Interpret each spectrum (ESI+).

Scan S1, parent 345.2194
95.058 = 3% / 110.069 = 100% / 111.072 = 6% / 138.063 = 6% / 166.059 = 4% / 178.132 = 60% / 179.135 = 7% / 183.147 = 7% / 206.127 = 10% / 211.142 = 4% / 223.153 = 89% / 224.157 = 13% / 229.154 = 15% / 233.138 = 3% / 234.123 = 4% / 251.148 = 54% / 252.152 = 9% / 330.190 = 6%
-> Reads as magnesium adduct ion (MgC13H34N2O5Na+). RT 4.3 min.

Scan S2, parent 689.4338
110.069 = 10% / 178.131 = 4% = C10H16N3+ / 183.147 = 9% / 211.142 = 11% / 223.154 = 38% / 224.156 = 4% / 229.153 = 100% = C11H21N2O3+ / 230.156 = 11% / 251.148 = 47% / 252.151 = 6% / 342.237 = 4% / 433.288 = 3% / 439.289 = 24% / 440.292 = 6% / 461.285 = 16% / 462.289 = 5% / 552.374 = 3% / 689.433 = 38% = C34H57N8O7+ precursor
-> Tentatively CC(C)CC(NC(=O)C1CCCN1C(=O)C(CC(C)C)NC(=O)C1CCCN1C(=O)C(CC(C)C)NC(=O)C(N)Cc1cnc[nH]1)C(=O)O or a related isomer (C34H56N8O7, [M+H]+). RT 4.3 min.
Possible structures for C34H56N8O7 [M+H]+ (probability): CC(C)CC(NC(=O)C1CCCN1C(=O)C(CC(C)C)NC(=O)C1CCCN1C(=O)C(CC(C)C)NC(=O)C(N)Cc1cnc[nH]1)C(=O)O 31%; CC(C)CC(N)C(=O)NC(Cc1cnc[nH]1)C(=O)NC(CC(C)C)C(=O)N1CCCC1C(=O)NC(CC(C)C)C(=O)N1CCCC1C(=O)O 4%; none of these 65%

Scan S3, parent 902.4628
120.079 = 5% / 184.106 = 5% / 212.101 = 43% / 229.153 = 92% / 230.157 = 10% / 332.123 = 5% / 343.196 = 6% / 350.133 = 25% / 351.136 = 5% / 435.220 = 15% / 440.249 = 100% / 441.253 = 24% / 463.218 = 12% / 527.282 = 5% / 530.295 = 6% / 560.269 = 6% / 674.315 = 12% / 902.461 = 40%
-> Tentatively CCC(C)C(NC(=O)C1CCCN1C(=O)C(CC(N)=O)NC(=O)C1CCCN1C(=O)C(NC(=O)C(CC(=O)O)NC(=O)C(CO)NC(=O)C(N)Cc1ccccc1)C(C)CC)C(=O)O or a related isomer (C42H63N9O13, [M+H]+). RT 4.4 min.
Possible structures for C42H63N9O13 [M+H]+ (probability): CCC(C)C(NC(=O)C1CCCN1C(=O)C(CC(N)=O)NC(=O)C1CCCN1C(=O)C(NC(=O)C(CC(=O)O)NC(=O)C(CO)NC(=O)C(N)Cc1ccccc1)C(C)CC)C(=O)O 28%; none of these 72%

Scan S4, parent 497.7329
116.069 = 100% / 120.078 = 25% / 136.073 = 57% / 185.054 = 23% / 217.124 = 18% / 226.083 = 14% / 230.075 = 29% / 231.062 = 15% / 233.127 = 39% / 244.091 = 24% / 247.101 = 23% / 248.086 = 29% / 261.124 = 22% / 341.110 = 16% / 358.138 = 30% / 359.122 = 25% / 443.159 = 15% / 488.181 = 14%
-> Fragments with one fitting formula: 116.069 C5H10NO2+. RT 4.6 min.

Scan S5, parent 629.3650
127.085 = 21% / 155.080 = 49% / 183.147 = 85% / 211.142 = 59% = C11H19N2O2+ / 217.131 = 26% = C13H17N2O+ / 229.153 = 41% = C11H21N2O3+ / 230.113 = 12% = C9H16N3O4+ / 231.168 = 20% / 245.125 = 12% / 274.152 = 14% / 284.136 = 22% / 302.147 = 15% = C16H20N3O3+ / 328.222 = 100% = C16H30N3O4+ / 329.226 = 17% / 337.220 = 11% / 399.202 = 13% = C21H27N4O4+ / 512.285 = 12% = C27H38N5O5+ (C5H11NO2 lost) / 629.365 = 21% = C32H49N6O7+ precursor
-> Tentatively CCC(C)C(NC(=O)C1CCCN1C(=O)C(Cc1ccccc1)NC(=O)C1CCCN1C(=O)CN)C(=O)NC(C(=O)O)C(C)C or a related isomer (C32H48N6O7, [M+H]+). Likely class: Polypeptides. RT 4.7 min.
Possible structures for C32H48N6O7 [M+H]+ (probability): CCC(C)C(NC(=O)C1CCCN1C(=O)C(Cc1ccccc1)NC(=O)C1CCCN1C(=O)CN)C(=O)NC(C(=O)O)C(C)C 33%; CC(C)CC(NC(=O)C1CCCN1C(=O)C(Cc1ccccc1)NC(=O)C1CCCN1C(=O)CN)C(=O)NC(C(=O)O)C(C)C (in silico) 4%; none of these 63%

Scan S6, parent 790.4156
120.079 = 6% = C8H10N+ / 136.074 = 6% / 155.080 = 9% / 217.131 = 8% / 229.153 = 56% = C11H21N2O3+ / 230.111 = 8% / 230.157 = 6% / 233.127 = 12% = C13H17N2O2+ / 245.127 = 9% = C14H17N2O2+ / 261.121 = 17% = C14H17N2O3+ / 286.175 = 24% / 337.221 = 6% / 383.228 = 86% / 384.230 = 16% / 408.191 = 9% / 505.244 = 7% / 530.297 = 17% / 790.413 = 100% = C41H56N7O9+ precursor
-> [M+H]+ of C41H55N7O9; probably CCC(C)C(NC(=O)C1CCCN1C(=O)CNC(=O)C1CCCN1C(=O)C(Cc1ccccc1)NC(=O)C1CCCN1C(=O)C(N)Cc1ccc(O)cc1)C(=O)O or a near isomer. RT 4.8 min.
Possible structures for C41H55N7O9 [M+H]+ (probability): CCC(C)C(NC(=O)C1CCCN1C(=O)CNC(=O)C1CCCN1C(=O)C(Cc1ccccc1)NC(=O)C1CCCN1C(=O)C(N)Cc1ccc(O)cc1)C(=O)O 71%; none of these 29%

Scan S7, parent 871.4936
213.157 = 6% / 217.132 = 17% = C13H17N2O+ / 227.101 = 19% / 245.128 = 14% = C14H17N2O2+ / 247.128 = 6% / 284.197 = 8% / 316.164 = 8% = C17H22N3O3+ / 344.180 = 100% / 345.185 = 16% / 381.247 = 6% / 491.249 = 8% / 500.321 = 6% / 528.318 = 11% / 588.302 = 58% / 589.309 = 18% / 659.339 = 17% / 660.344 = 7% / 871.491 = 27% = C43H67N8O11+ precursor
-> C43H67N8O11+; most likely C43H66N8O11 as [M+H]+. No structure assigned. RT 4.8 min.

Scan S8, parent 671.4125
120.078 = 5% / 126.053 = 3% / 171.147 = 3% / 195.110 = 4% / 199.142 = 3% / 217.132 = 9% = C13H17N2O+ / 245.127 = 11% = C14H17N2O2+ / 246.130 = 2% / 279.168 = 8% = C15H23N2O3+ / 342.180 = 4% = C19H24N3O3+ / 360.191 = 7% = C19H26N3O4+ / 376.221 = 19% = C20H30N3O4+ / 377.226 = 4% / 473.274 = 100% = C25H37N4O5+ (C10H18N2O2 lost) / 474.278 = 27% / 475.281 = 4%
-> Tentatively CC(C)CC(NC(=O)C(Cc1ccccc1)NC(=O)C1CCCN1C(=O)C1CCCN1C(=O)C(NC(=O)C(N)C(C)C)C(C)C)C(=O)O or a related isomer (C35H54N6O7, [M+H]+). RT 4.9 min.
Possible structures for C35H54N6O7 [M+H]+ (probability): CC(C)CC(NC(=O)C(Cc1ccccc1)NC(=O)C1CCCN1C(=O)C1CCCN1C(=O)C(NC(=O)C(N)C(C)C)C(C)C)C(=O)O 58%; CCC(C)C(NC(=O)C(Cc1ccccc1)NC(=O)C1CCCN1C(=O)C1CCCN1C(=O)C(NC(=O)C(N)C(C)C)C(C)C)C(=O)O (in silico) 5%; none of these 37%

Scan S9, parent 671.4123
120.078 = 5% / 126.053 = 4% / 167.116 = 2% / 171.148 = 4% / 195.111 = 4% = C10H15N2O2+ / 199.143 = 4% / 217.132 = 9% = C13H17N2O+ / 245.127 = 12% = C14H17N2O2+ / 279.169 = 9% = C15H23N2O3+ / 342.180 = 5% = C19H24N3O3+ / 360.192 = 7% / 376.221 = 20% = C20H30N3O4+ / 377.225 = 4% / 473.274 = 100% = C25H37N4O5+ (C10H18N2O2 lost) / 474.277 = 26% / 475.279 = 4%
-> Tentatively CC(C)CC(NC(=O)C(Cc1ccccc1)NC(=O)C1CCCN1C(=O)C1CCCN1C(=O)C(NC(=O)C(N)C(C)C)C(C)C)C(=O)O or a related isomer (C35H54N6O7, [M+H]+). Likely class: Polypeptides. RT 4.9 min.
Possible structures for C35H54N6O7 [M+H]+ (probability): CC(C)CC(NC(=O)C(Cc1ccccc1)NC(=O)C1CCCN1C(=O)C1CCCN1C(=O)C(NC(=O)C(N)C(C)C)C(C)C)C(=O)O 58%; CCC(C)C(NC(=O)C(Cc1ccccc1)NC(=O)C1CCCN1C(=O)C1CCCN1C(=O)C(NC(=O)C(N)C(C)C)C(C)C)C(=O)O (in silico) 5%; none of these 37%

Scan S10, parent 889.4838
217.132 = 8% = C13H17N2O+ / 229.153 = 25% = C11H21N2O3+ / 230.157 = 3% / 235.143 = 4% / 245.127 = 9% = C14H17N2O2+ / 263.137 = 8% / 286.175 = 9% / 360.191 = 8% / 383.227 = 100% / 384.231 = 20% / 399.202 = 5% / 507.260 = 3% / 530.297 = 4% / 627.350 = 39% / 628.353 = 13% / 661.335 = 3% / 790.415 = 3% / 889.483 = 30% = C46H65N8O10+ precursor
-> Tentatively CCC(C)C(NC(=O)C1CCCN1C(=O)CNC(=O)C1CCCN1C(=O)C(Cc1ccccc1)NC(=O)C1CCCN1C(=O)C(Cc1ccc(O)cc1)NC(=O)C(N)C(C)C)C(=O)O or a related isomer (C46H64N8O10, [M+H]+). RT 4.9 min.
Possible structures for C46H64N8O10 [M+H]+ (probability): CCC(C)C(NC(=O)C1CCCN1C(=O)CNC(=O)C1CCCN1C(=O)C(Cc1ccccc1)NC(=O)C1CCCN1C(=O)C(Cc1ccc(O)cc1)NC(=O)C(N)C(C)C)C(=O)O 38%; none of these 62%

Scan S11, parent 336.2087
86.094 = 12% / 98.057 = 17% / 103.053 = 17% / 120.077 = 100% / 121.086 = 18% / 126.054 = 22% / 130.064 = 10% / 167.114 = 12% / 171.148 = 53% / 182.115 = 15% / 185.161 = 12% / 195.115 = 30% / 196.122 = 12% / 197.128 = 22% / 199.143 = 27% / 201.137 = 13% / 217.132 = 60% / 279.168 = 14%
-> Fragments with one fitting formula: 103.053 C8H7+. RT 4.9 min.

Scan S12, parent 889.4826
217.132 = 9% = C13H17N2O+ / 229.153 = 25% / 230.156 = 3% / 235.143 = 3% / 245.127 = 9% / 263.137 = 8% / 286.174 = 10% / 360.190 = 7% / 383.227 = 100% / 384.230 = 19% / 399.201 = 6% / 507.259 = 3% / 530.296 = 4% / 627.349 = 40% / 628.352 = 13% / 661.334 = 3% / 790.413 = 3% / 889.482 = 33% = C46H65N8O10+ precursor
-> Tentatively CCC(C)C(NC(=O)C1CCCN1C(=O)CNC(=O)C1CCCN1C(=O)C(Cc1ccccc1)NC(=O)C1CCCN1C(=O)C(Cc1ccc(O)cc1)NC(=O)C(N)C(C)C)C(=O)O or a related isomer (C46H64N8O10, [M+H]+). Likely class: Carboxylic acids and derivatives. RT 4.9 min.
Possible structures for C46H64N8O10 [M+H]+ (probability): CCC(C)C(NC(=O)C1CCCN1C(=O)CNC(=O)C1CCCN1C(=O)C(Cc1ccccc1)NC(=O)C1CCCN1C(=O)C(Cc1ccc(O)cc1)NC(=O)C(N)C(C)C)C(=O)O 38%; none of these 62%

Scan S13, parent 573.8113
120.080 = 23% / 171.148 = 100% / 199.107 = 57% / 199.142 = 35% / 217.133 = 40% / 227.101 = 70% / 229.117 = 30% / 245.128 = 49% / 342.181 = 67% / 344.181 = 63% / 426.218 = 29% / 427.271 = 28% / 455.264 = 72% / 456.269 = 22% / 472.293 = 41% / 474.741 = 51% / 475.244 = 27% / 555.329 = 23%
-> Fragments with one fitting formula: 120.080 C8H10N+. Often a marker: 120.080 (phenylalanine immonium); isomers are possible. RT 5.0 min.

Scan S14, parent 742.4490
155.080 = 41% = C7H11N2O2+ / 183.147 = 82% = C10H19N2O+ / 211.143 = 100% = C11H19N2O2+ / 217.134 = 18% = C13H17N2O+ / 230.111 = 17% / 231.168 = 36% = C11H23N2O3+ / 245.125 = 21% / 284.138 = 19% = C16H18N3O2+ / 302.149 = 27% = C16H20N3O3+ / 324.227 = 47% = C17H30N3O3+ / 399.202 = 30% / 441.306 = 93% / 442.308 = 24% / 484.289 = 24% / 512.284 = 29% / 597.372 = 25% / 625.371 = 37% / 742.453 = 51% = C38H60N7O8+ precursor
-> Tentatively CCC(C)C(NC(=O)C(NC(=O)C1CCCN1C(=O)C(Cc1ccccc1)NC(=O)C1CCCN1C(=O)CN)C(C)CC)C(=O)NC(C(=O)O)C(C)C or a related isomer (C38H59N7O8, [M+H]+). RT 5.2 min.
Possible structures for C38H59N7O8 [M+H]+ (probability): CCC(C)C(NC(=O)C(NC(=O)C1CCCN1C(=O)C(Cc1ccccc1)NC(=O)C1CCCN1C(=O)CN)C(C)CC)C(=O)NC(C(=O)O)C(C)C 42%; CCC(C)C(NC(=O)C1CCCN1C(=O)C(Cc1ccccc1)NC(=O)C1CCCN1C(=O)CN)C(=O)NC(CC(C)C)C(=O)NC(C(=O)O)C(C)C 12%; none of these 46%

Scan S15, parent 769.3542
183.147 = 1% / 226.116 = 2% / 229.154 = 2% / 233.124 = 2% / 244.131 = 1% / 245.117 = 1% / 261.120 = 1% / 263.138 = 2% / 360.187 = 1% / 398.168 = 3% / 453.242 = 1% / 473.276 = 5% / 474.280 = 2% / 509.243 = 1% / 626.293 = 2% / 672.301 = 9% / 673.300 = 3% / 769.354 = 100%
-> C39H50N6NaO9+; most likely C39H50N6O9 as [M+Na]+. No structure assigned. Likely class: Polypeptides. This ion alone may not settle the call. RT 5.3 min.

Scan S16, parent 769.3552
183.147 = 7% / 211.142 = 6% / 217.134 = 6% = C13H17N2O+ / 226.113 = 4% / 229.153 = 10% / 230.112 = 14% / 244.127 = 8% / 245.125 = 5% / 263.137 = 4% / 286.171 = 3% / 453.258 = 4% / 473.274 = 16% / 474.276 = 4% / 527.278 = 8% / 583.327 = 3% / 668.392 = 3% / 672.302 = 8% / 769.354 = 100% = C39H50N6NaO9+ precursor
-> C39H50N6NaO9+; most likely C39H50N6O9 as [M+Na]+. No structure assigned. This ion alone may not settle the call. RT 5.3 min.

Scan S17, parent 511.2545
110.066 = 3% / 116.071 = 4% / 120.079 = 3% / 130.064 = 9% = C9H8N+ / 136.073 = 6% / 183.145 = 5% / 199.102 = 3% / 223.151 = 6% / 227.116 = 100% = C14H15N2O+ / 228.120 = 17% / 229.155 = 12% = C11H21N2O3+ / 245.122 = 4% / 255.109 = 81% / 256.117 = 15% = C12H18NO5+ / 261.129 = 3% / 283.108 = 24% = C16H15N2O3+ / 284.101 = 5% = C15H14N3O3+ / 425.211 = 3%
-> C27H35N4O6+; most likely C27H34N4O6 as [M+H]+. No structure assigned. RT 5.5 min.

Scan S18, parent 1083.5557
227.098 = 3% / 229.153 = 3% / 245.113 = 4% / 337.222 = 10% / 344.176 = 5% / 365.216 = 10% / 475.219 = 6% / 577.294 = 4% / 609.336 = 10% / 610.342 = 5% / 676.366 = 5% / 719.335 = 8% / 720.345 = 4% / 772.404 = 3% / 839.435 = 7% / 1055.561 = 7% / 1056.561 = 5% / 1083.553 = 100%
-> Mass differences fit CO to 1055.561. RT 5.9 min.

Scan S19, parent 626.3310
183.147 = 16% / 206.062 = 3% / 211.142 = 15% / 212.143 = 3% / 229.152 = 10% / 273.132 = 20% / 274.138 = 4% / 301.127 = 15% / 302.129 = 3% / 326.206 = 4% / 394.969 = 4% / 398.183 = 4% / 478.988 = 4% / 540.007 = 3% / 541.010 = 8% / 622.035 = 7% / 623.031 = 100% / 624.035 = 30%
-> C31H44N7O7+; most likely C31H43N7O7 as [M+H]+. No structure assigned. Some main peaks are unassigned, so the spectrum may be mixed. RT 5.9 min.

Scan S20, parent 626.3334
116.071 = 8% = C5H10NO2+ / 183.148 = 66% = C10H19N2O+ / 188.043 = 14% / 206.056 = 16% / 211.143 = 36% = C11H19N2O2+ / 229.151 = 17% / 273.072 = 6% / 273.135 = 67% / 274.142 = 9% / 301.131 = 43% = C20H17N2O+ / 302.128 = 12% = C19H16N3O+ / 326.205 = 9% / 398.185 = 14% / 541.012 = 11% / 542.007 = 8% / 623.034 = 100% / 624.035 = 49% / 624.087 = 16%
-> C31H44N7O7+; most likely C31H43N7O7 as [M+H]+. No structure assigned. RT 6.0 min.

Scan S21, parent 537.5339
97.099 = 2% / 281.291 = 15% = C18H37N2+ / 282.226 = 3% / 282.276 = 100% = C18H36NO+ / 283.251 = 3% / 283.281 = 12% / 284.289 = 4% / 299.052 = 3% / 299.305 = 22% = C18H39N2O+ / 300.301 = 2% / 310.303 = 2% / 537.534 = 3% = C34H69N2O2+ precursor
-> Tentatively N-[2-(hexadecanoylamino)ethyl]hexadecanamide, CCCCCCCCCCCCCCCC(=O)NCCNC(=O)CCCCCCCCCCCCCCC or a related isomer (C34H68N2O2, [M+H]+). RT 6.4 min.
Possible structures for C34H68N2O2 [M+H]+ (probability): N-[2-(hexadecanoylamino)ethyl]hexadecanamide, CCCCCCCCCCCCCCCC(=O)NCCNC(=O)CCCCCCCCCCCCCCC 66%; none of these 34%

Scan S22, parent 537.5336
105.070 = 3% / 182.122 = 2% / 254.244 = 3% / 281.047 = 3% / 281.292 = 11% = C18H37N2+ / 282.277 = 100% = C18H36NO+ / 283.280 = 18% / 284.277 = 5% / 299.302 = 19% = C18H39N2O+ / 300.307 = 8% / 302.066 = 2% / 344.964 = 2% / 537.534 = 4% = C34H69N2O2+ precursor
-> Tentatively N-[2-(hexadecanoylamino)ethyl]hexadecanamide, CCCCCCCCCCCCCCCC(=O)NCCNC(=O)CCCCCCCCCCCCCCC or a related isomer (C34H68N2O2, [M+H]+). A better scan would help confirm this. RT 6.4 min.
Possible structures for C34H68N2O2 [M+H]+ (probability): N-[2-(hexadecanoylamino)ethyl]hexadecanamide, CCCCCCCCCCCCCCCC(=O)NCCNC(=O)CCCCCCCCCCCCCCC 59%; none of these 41%

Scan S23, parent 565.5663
81.067 = 4% / 189.128 = 4% / 216.146 = 5% / 263.134 = 5% / 281.303 = 12% / 282.277 = 89% = C18H36NO+ / 283.283 = 31% / 284.287 = 4% / 299.305 = 25% = C18H39N2O+ / 300.305 = 6% / 309.323 = 13% = C20H41N2+ / 310.309 = 100% = C20H40NO+ / 311.311 = 19% / 312.238 = 4% / 327.334 = 11% = C20H43N2O+ / 328.333 = 21% / 563.097 = 4% / 565.564 = 10% = C36H73N2O2+ precursor
-> [M+H]+ of C36H72N2O2; probably N-[2-(hexadecanoylamino)ethyl]octadecanamide, CCCCCCCCCCCCCCCCCC(=O)NCCNC(=O)CCCCCCCCCCCCCCC or a near isomer. RT 6.4 min.
Possible structures for C36H72N2O2 [M+H]+ (probability): N-[2-(hexadecanoylamino)ethyl]octadecanamide, CCCCCCCCCCCCCCCCCC(=O)NCCNC(=O)CCCCCCCCCCCCCCC 71%; none of these 29%

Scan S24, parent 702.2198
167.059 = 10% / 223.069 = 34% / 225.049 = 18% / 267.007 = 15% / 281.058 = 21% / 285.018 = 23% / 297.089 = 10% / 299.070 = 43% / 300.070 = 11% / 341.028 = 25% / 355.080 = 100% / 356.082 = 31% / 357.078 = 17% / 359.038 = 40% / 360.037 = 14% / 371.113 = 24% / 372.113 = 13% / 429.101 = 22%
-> Reads as siloxane background ion. A better scan would help confirm this. RT 6.5 min.

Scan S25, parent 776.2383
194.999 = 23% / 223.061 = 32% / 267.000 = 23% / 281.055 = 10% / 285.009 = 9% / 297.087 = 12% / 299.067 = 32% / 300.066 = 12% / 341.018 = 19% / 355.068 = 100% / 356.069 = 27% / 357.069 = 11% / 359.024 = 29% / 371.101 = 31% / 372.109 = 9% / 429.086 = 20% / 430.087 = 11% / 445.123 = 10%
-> Reads as siloxane background ion. RT 6.6 min.

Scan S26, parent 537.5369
281.294 = 15% = C18H37N2+ / 282.276 = 100% = C18H36NO+ / 283.281 = 19% / 299.304 = 19% = C18H39N2O+ / 300.310 = 7%
-> Tentatively N-[2-(hexadecanoylamino)ethyl]hexadecanamide, CCCCCCCCCCCCCCCC(=O)NCCNC(=O)CCCCCCCCCCCCCCC or a related isomer (C34H68N2O2, [M+H]+). Likely class: Fatty Acyls. RT 7.0 min.
Possible structures for C34H68N2O2 [M+H]+ (probability): N-[2-(hexadecanoylamino)ethyl]hexadecanamide, CCCCCCCCCCCCCCCC(=O)NCCNC(=O)CCCCCCCCCCCCCCC 68%; none of these 32%

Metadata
Sample origin: Staphylococcus aureus
Acquired on: impact
Sample metadata: time: 2.5 h; medium: CA-MHB; method: positive polarity, MS2; strain: LAC
Project: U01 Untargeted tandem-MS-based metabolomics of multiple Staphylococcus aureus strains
